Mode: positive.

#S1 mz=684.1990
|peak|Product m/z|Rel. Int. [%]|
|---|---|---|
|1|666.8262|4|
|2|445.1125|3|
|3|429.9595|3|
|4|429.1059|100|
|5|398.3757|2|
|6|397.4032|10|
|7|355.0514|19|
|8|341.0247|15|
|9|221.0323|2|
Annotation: Likely siloxane background ion. This scan alone may not settle the call. Eluted at 3698 s.

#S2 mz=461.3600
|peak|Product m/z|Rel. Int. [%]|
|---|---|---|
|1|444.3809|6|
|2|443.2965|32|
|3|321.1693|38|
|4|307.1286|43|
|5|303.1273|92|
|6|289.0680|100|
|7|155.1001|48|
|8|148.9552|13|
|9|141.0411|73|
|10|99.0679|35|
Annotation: Tentative composition C29H49O4+. This scan alone may not settle the call. Some main peaks are unassigned, so the spectrum may be mixed. Eluted at 3699 s.

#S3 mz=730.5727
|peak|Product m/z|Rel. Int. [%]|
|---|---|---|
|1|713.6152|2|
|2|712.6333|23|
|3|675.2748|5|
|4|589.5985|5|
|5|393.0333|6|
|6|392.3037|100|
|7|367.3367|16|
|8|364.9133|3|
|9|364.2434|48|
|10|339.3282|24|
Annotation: Tentative composition C41H81NO7P+. This scan alone may not settle the call. Eluted at 3707 s.
Peaks: 367.3367 = C27H43+

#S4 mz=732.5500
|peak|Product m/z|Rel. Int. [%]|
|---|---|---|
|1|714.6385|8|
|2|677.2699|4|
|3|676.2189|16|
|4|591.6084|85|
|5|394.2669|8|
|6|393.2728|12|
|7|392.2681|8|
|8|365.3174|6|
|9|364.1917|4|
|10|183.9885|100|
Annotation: Tentative composition C40H79NO8P+. This scan alone may not settle the call. Eluted at 3715 s.

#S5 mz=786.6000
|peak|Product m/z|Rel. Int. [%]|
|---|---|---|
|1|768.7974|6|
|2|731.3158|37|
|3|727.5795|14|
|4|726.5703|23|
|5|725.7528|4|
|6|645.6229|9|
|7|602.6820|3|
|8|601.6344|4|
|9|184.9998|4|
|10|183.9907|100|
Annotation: Tentative composition C44H85NO8P+. This scan alone may not settle the call. Eluted at 3718 s.

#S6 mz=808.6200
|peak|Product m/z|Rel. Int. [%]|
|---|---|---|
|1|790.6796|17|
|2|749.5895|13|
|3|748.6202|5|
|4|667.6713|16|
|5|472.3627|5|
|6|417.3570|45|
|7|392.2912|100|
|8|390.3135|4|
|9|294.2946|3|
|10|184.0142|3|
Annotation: Tentative composition C47H87NO7P+. Eluted at 3719 s.
Peaks: 390.3135 = C21H45NO3P+ | 392.2912 = C20H43NO4P+

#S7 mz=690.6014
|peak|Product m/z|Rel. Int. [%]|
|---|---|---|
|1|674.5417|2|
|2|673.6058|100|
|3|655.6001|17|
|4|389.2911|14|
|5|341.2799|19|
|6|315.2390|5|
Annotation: Tentative composition C43H80NO5+. Eluted at 3738 s.

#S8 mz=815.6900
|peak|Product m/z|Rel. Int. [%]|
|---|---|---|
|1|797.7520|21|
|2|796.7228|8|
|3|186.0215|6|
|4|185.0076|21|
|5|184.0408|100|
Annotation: Tentative composition C47H94N2O6P+. The selected precursor is its M+2 isotope peak. Eluted at 3740 s.

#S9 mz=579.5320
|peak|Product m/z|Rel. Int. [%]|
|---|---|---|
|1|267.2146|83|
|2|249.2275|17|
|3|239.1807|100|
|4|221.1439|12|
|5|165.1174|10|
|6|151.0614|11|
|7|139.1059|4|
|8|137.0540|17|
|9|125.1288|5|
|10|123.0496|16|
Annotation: The ion is C37H71O4+. This scan alone may not settle the call. Eluted at 3741 s.

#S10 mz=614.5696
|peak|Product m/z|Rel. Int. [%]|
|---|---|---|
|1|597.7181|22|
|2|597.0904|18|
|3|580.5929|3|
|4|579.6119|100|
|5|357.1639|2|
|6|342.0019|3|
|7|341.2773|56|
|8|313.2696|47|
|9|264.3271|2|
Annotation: Tentative composition C37H76NO5+. Some main peaks are unassigned, so the spectrum may be mixed. Eluted at 3743 s.

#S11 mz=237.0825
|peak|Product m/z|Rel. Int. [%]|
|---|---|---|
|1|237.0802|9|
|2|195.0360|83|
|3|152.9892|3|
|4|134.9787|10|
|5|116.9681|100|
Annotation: Likely calcium adduct ion: CaC8H21O3S+. Eluted at 3749 s.

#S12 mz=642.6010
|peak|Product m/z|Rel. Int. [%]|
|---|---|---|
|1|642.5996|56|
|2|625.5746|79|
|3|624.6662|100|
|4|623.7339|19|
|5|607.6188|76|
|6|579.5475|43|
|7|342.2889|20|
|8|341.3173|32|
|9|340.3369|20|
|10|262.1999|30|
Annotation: Tentative composition C39H80NO5+. Eluted at 3752 s.

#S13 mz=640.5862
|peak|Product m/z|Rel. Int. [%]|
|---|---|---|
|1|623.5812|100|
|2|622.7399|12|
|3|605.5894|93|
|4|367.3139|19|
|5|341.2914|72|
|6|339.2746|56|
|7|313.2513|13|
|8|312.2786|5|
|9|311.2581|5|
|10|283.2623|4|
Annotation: Tentative composition C39H78NO5+. Eluted at 3753 s.

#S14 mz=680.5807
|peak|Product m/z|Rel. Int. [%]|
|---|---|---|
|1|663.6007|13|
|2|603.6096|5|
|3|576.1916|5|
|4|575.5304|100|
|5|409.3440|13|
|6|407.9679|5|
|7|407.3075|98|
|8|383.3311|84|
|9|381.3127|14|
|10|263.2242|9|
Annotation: The ion is C41H78NO6+. This scan alone may not settle the call. Some main peaks are unassigned, so the spectrum may be mixed. Eluted at 3757 s.

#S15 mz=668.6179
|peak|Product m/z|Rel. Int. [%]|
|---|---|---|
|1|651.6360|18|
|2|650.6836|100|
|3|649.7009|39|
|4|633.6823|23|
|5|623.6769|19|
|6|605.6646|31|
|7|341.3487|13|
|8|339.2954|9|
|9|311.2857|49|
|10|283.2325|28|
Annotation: Tentative composition C41H82NO5+. Some main peaks are unassigned, so the spectrum may be mixed. Eluted at 3759 s.

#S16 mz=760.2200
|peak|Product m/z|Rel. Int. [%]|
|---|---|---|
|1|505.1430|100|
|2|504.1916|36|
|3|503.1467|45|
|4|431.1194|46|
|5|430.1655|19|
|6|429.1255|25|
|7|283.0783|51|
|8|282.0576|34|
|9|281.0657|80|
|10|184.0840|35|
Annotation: Likely siloxane background ion. This scan alone may not settle the call. Eluted at 3769 s.

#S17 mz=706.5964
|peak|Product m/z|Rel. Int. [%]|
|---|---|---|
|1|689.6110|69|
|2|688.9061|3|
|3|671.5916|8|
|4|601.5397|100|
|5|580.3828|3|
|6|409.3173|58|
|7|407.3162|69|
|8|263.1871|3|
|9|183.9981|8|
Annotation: Tentative composition C43H80NO6+. Eluted at 3774 s.
Peaks: 407.3162 = C25H43O4+ | 409.3173 = C24H43NO4+• | 601.5397 = C36H73O6+ loss of C7H7N

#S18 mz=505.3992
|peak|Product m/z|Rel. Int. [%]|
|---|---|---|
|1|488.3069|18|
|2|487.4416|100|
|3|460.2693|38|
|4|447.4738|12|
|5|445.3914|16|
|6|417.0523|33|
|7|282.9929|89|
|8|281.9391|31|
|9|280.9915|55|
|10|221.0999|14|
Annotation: Likely siloxane background ion. This scan alone may not settle the call. Eluted at 3793 s.

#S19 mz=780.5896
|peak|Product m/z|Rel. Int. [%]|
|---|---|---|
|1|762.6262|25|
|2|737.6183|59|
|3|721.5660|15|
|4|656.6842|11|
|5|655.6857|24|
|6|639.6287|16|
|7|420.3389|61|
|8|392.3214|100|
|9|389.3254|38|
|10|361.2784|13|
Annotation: Tentative composition C45H83NO7P+. This scan alone may not settle the call. Eluted at 3794 s.

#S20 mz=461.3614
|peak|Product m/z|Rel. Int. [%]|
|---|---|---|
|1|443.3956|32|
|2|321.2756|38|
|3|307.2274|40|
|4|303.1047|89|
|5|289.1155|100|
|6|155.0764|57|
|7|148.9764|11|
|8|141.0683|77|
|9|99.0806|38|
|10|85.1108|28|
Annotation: Tentative composition C29H49O4+. This scan alone may not settle the call. Some main peaks are unassigned, so the spectrum may be mixed. Eluted at 3795 s.

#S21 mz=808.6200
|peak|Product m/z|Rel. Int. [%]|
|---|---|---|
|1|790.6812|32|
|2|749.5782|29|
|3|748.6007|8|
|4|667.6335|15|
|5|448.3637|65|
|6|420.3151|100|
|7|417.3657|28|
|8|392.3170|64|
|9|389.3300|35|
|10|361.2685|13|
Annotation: Tentative composition C47H87NO7P+. Eluted at 3796 s.
Peaks: 389.3300 = C25H43NO2+• | 392.3170 = C24H42NO3+ | 748.6007 = C45H83NO5P+ loss of C2H4O2

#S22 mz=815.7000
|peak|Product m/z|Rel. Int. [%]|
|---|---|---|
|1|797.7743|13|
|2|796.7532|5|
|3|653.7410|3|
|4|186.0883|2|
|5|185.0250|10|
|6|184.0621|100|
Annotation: Tentative composition C47H96N2O6P+. This scan alone may not settle the call. Eluted at 3803 s.

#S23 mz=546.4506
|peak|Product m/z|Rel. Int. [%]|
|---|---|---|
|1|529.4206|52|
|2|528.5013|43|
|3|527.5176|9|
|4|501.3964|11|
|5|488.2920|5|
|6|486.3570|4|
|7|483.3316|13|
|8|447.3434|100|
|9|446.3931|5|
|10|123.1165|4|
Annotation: The ion is C34H60NO4+. This scan alone may not settle the call. Eluted at 3830 s.

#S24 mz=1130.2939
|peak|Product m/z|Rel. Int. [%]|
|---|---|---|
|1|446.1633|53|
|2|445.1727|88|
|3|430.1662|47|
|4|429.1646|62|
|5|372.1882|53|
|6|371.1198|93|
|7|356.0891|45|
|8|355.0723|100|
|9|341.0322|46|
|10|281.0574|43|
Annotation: Likely siloxane background ion. This scan alone may not settle the call. Eluted at 3833 s.

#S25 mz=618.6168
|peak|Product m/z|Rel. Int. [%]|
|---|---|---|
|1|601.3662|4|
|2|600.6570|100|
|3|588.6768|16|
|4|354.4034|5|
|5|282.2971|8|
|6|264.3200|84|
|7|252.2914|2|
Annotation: The ion is C41H80NO2+. This scan alone may not settle the call. Some main peaks are unassigned, so the spectrum may be mixed. Eluted at 3841 s.

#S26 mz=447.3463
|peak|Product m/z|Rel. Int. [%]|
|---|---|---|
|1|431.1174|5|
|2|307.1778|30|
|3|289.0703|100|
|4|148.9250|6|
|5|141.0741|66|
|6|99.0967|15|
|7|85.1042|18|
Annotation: Tentative composition C28H47O4+. This scan alone may not settle the call. Some main peaks are unassigned, so the spectrum may be mixed. Eluted at 3851 s.

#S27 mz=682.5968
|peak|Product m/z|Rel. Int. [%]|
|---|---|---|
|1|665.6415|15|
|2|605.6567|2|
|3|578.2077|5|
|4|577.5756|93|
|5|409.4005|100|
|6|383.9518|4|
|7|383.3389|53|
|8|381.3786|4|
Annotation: The ion is C41H80NO6+. This scan alone may not settle the call. Eluted at 3852 s.

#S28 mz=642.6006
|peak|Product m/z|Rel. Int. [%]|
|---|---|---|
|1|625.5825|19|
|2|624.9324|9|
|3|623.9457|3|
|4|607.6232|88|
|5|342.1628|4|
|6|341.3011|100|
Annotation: The ion is C39H80NO5+. Some main peaks are unassigned, so the spectrum may be mixed. Eluted at 3866 s.

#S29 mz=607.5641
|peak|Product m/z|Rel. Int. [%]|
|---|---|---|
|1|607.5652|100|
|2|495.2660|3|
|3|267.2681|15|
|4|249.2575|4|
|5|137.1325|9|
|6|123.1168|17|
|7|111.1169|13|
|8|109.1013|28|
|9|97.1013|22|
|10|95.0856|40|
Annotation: The ion is C39H75O4+. Class: Glycerolipids. Eluted at 3867 s.
Peaks: 95.0856 = C7H11+ | 97.1013 = C7H13+ | 109.1013 = C8H13+ | 111.1169 = C8H15+ | 123.1168 = C9H15+ | 137.1325 = C10H17+ | 249.2575 = C18H33+ | 267.2681 = C18H35O+ | 607.5652 = precursor

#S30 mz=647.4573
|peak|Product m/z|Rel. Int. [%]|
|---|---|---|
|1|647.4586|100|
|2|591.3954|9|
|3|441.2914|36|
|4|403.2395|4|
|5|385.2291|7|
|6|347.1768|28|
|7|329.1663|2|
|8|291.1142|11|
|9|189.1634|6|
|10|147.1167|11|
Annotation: [M+H]+ of C42H63O3P; a weak lead is Irgafos 168, CC(C)(C)c1ccc(OP(Oc2ccc(C(C)(C)C)cc2C(C)(C)C)Oc2ccc(C(C)(C)C)cc2C(C)(C)C)c(C(C)(C)C)c1 or something close to it. Class: Benzene and substituted derivatives. Eluted at 3873 s.
Structure candidates for C42H63O3P [M+H]+, most likely first: Irgafos 168, CC(C)(C)c1ccc(OP(Oc2ccc(C(C)(C)C)cc2C(C)(C)C)Oc2ccc(C(C)(C)C)cc2C(C)(C)C)c(C(C)(C)C)c1 41% | tris(3,5-ditert-butylphenyl) phosphite, CC(C)(C)c1cc(OP(Oc2cc(C(C)(C)C)cc(C(C)(C)C)c2)Oc2cc(C(C)(C)C)cc(C(C)(C)C)c2)cc(C(C)(C)C)c1 4% | something else 55%
Peaks: 147.1167 = C11H15+ | 189.1634 = C14H21+ | 291.1142 = C16H20O3P+ | 347.1768 = C20H28O3P+ | 403.2395 = C24H36O3P+ | 591.3954 = C38H56O3P+ loss of C4H8 | 647.4586 = precursor

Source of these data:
Source: Mus musculus
Mass spectrometer: LTQ Orbitrap Velos
Method: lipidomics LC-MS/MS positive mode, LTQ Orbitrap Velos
Material: lung
Time: 4 days
Data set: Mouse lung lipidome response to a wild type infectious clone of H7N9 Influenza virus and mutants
